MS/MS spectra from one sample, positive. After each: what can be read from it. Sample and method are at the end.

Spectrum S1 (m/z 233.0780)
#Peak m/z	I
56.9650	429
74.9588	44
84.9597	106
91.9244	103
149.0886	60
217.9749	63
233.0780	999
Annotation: Likely inorganic or metal-containing ion. A better scan would help confirm this. RT 447 s.

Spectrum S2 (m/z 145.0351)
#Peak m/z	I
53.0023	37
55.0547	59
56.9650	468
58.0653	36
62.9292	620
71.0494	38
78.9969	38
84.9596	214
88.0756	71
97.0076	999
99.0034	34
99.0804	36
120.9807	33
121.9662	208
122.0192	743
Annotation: Formula: undetermined. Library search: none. RT 443 s.

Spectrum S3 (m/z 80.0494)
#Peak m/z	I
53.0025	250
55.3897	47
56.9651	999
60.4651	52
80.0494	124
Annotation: Tentative composition C5H6N+. A better scan would help confirm this. Some main peaks are unassigned, so the spectrum may be mixed. RT 445 s.

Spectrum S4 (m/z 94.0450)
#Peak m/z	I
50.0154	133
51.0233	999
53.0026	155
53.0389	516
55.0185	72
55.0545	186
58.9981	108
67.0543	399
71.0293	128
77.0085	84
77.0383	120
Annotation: Formula: undetermined. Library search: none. RT 449 s.

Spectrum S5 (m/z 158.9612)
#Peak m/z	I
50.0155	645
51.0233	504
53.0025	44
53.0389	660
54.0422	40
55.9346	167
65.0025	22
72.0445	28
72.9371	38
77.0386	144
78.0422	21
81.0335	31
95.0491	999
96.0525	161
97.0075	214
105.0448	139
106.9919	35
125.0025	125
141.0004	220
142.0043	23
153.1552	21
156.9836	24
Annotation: Formula: undetermined. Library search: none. RT 449 s.

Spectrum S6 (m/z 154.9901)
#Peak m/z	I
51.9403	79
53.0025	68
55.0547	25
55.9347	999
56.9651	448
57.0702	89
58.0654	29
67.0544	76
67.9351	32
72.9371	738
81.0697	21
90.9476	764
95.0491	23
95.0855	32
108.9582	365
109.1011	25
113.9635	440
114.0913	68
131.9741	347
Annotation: Likely inorganic or metal-containing ion. RT 446 s.

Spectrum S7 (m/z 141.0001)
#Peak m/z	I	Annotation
50.0155	642	C4H2+•
51.0233	915	C4H3+ (C2H2O2S lost)
53.0025	99	C3HO+ (C3H4OS lost)
53.0389	645	C4H5+ (C2O2S lost)
54.0423	32
55.0181	55	C3H3O+ (C3H2OS lost)
55.9347	313
56.9425	115
56.9651	143
58.9138	21
63.0823	25
63.9425	30
65.0022	21
72.9371	317
74.0150	25
77.0387	146	C6H5+ (O2S lost)
81.0334	33
90.9479	107
95.0491	999
96.0523	42
105.0448	204
113.9637	120
131.9744	40
Annotation: Ion formula C6H5O2S+; adduct and structure open. Likely class: Benzene and substituted derivatives. RT 450 s.

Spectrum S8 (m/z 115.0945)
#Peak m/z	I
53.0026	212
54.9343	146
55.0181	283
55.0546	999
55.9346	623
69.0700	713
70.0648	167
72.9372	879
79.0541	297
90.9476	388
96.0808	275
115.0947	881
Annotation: Tentatively Caprolactam, OC1=NCCCCC1 (C6H11NO, [M+H]+). What was isolated is the M+1 isotope of that ion. RT 444 s.

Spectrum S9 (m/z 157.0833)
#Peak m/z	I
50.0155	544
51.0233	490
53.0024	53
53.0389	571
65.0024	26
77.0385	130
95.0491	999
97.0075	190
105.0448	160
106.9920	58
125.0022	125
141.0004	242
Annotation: Tentative composition C6H14NaO3+. This spectrum alone may not be enough to confirm it. RT 449 s.

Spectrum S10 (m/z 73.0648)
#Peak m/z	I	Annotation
53.5759	52
55.0546	999	C4H7+ (H2O lost)
57.9081	55
60.9576	69
63.7119	53
73.0648	69	C4H9O+ precursor
Annotation: C4H9O+; most likely C4H8O as [M+H]+. No structure assigned. Likely class: Organooxygen compounds. RT 441 s.
Ranked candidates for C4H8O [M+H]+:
2-methylpropanal, CC(C)C=O (35%)
Butanone, CCC(C)=O (15%)
Butanal, CCCC=O (9%)
none of these (41%)

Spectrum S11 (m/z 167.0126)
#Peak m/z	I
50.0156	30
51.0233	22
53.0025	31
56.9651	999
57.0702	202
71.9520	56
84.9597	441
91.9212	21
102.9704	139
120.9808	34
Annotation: Likely inorganic or metal-containing ion. RT 450 s.

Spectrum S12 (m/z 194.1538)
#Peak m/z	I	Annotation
50.0154	80	C4H2+•
51.0233	140	C4H3+ (C8H17NO lost)
53.0024	73	C3HO+ (C9H19N lost)
53.0390	28	C4H5+ (C8H15NO lost)
55.0180	31	C3H3O+ (C9H17N lost)
55.0545	92	C4H7+ (C8H13NO lost)
56.0497	28	C3H6N+ (C9H14O lost)
56.9651	124
58.0654	26	C3H8N+ (C9H12O lost)
65.0387	18	C5H5+ (C7H15NO lost)
67.0544	107	C5H7+ (C7H13NO lost)
69.0699	66	C5H9+ (C7H11NO lost)
70.0651	106	C4H8N+ (C8H12O lost)
77.0386	17	C6H5+ (C6H15NO lost)
79.0541	87	C6H7+ (C6H13NO lost)
81.0698	75	C6H9+ (C6H11NO lost)
84.0443	24	C4H6NO+ (C8H14 lost)
84.0807	26	C5H10N+ (C7H10O lost)
91.0540	49	C7H7+ (C5H13NO lost)
93.0697	72	C7H9+ (C5H11NO lost)
95.0491	71	C6H7O+ (C6H13N lost)
95.0856	63	C7H11+ (C5H9NO lost)
98.0595	22	C5H8NO+ (C7H12 lost)
107.0491	100	C7H7O+ (C5H13N lost)
107.0855	50	C8H11+ (C4H9NO lost)
135.0440	56
153.1277	23	C10H17O+ (C2H3N lost)
194.1539	999	C12H20NO+ precursor
Annotation: Tentative composition C12H20NO+. RT 444 s.

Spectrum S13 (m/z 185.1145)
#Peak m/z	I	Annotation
50.0153	150
53.0025	168
55.0545	999	C4H7+ (C4H11NaO3 lost)
56.9650	968
57.0702	282	C4H9+ (C4H9NaO3 lost)
69.0700	751	C5H9+ (C3H9NaO3 lost)
76.0321	138
79.0543	147	C6H7+ (C2H11NaO3 lost)
132.9810	166
137.1300	158
137.9710	211
185.1151	755	C8H18NaO3+ precursor
Annotation: Tentative composition C8H18NaO3+. RT 441 s.

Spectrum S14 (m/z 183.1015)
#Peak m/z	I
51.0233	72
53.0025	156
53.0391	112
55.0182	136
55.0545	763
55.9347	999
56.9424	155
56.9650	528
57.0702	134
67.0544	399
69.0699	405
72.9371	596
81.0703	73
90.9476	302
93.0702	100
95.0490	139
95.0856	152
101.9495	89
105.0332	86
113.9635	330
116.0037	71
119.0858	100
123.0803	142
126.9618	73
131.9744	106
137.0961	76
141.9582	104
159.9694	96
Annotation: Tentative composition C10H15O3+. Some main peaks are unassigned, so the spectrum may be mixed. RT 449 s.

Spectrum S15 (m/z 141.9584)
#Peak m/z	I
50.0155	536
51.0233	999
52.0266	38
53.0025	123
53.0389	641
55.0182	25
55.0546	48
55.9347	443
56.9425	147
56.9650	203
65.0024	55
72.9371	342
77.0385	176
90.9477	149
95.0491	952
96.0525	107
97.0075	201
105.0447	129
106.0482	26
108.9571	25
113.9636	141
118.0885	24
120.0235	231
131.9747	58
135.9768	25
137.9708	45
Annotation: Likely iron adduct ion: FeC3H4NO2+. RT 443 s.

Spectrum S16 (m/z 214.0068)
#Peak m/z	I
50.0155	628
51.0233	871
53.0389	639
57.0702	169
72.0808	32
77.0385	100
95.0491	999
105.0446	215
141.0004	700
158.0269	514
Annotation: Formula: undetermined. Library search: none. RT 445 s.

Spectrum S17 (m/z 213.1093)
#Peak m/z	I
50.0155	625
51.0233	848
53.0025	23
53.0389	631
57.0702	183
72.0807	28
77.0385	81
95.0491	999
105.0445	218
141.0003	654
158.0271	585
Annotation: Fragments with one fitting formula: 105.0445 C6H5N2+, 57.0702 C4H9+. Formula: undetermined. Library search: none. RT 444 s.

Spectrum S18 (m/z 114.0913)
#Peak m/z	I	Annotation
52.0691	12
53.0025	19	C3HO+ (C3H11N lost)
53.0390	18	C4H5+ (C2H7NO lost)
55.0182	23	C3H3O+ (C3H9N lost)
55.0545	120	C4H7+ (C2H5NO lost)
55.9347	79
68.0496	17	C4H6N+ (C2H6O lost)
69.0700	87	C5H9+ (CH3NO lost)
72.9371	115
79.0540	100	C6H7+ (H2O + NH3 lost)
90.9474	50
95.0492	16
96.0807	60	C6H10N+ (H2O lost)
97.0646	14	C6H9O+ (NH3 lost)
100.9789	16
114.0913	999	C6H12NO+ precursor
Annotation: Tentatively Caprolactam, OC1=NCCCCC1 (C6H11NO, [M+H]+). RT 442 s.
Ranked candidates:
Caprolactam, OC1=NCCCCC1 as [M+H]+ (58%)
Aminocaproic acid, NCCCCCC(=O)O as [M+H-H2O]+ (4%)
none of these (38%)

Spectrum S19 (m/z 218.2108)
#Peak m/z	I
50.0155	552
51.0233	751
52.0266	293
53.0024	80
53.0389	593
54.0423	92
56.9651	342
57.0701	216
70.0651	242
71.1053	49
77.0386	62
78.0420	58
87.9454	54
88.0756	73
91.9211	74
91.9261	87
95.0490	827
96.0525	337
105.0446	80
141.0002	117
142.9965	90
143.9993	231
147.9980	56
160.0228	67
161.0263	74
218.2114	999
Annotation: Tentative composition C12H28NO2+. RT 447 s.

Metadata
Sample origin: Homo sapiens
Acquired on: Q Exactive
Material: plasma
Clinical group: first episode psychosis
Study: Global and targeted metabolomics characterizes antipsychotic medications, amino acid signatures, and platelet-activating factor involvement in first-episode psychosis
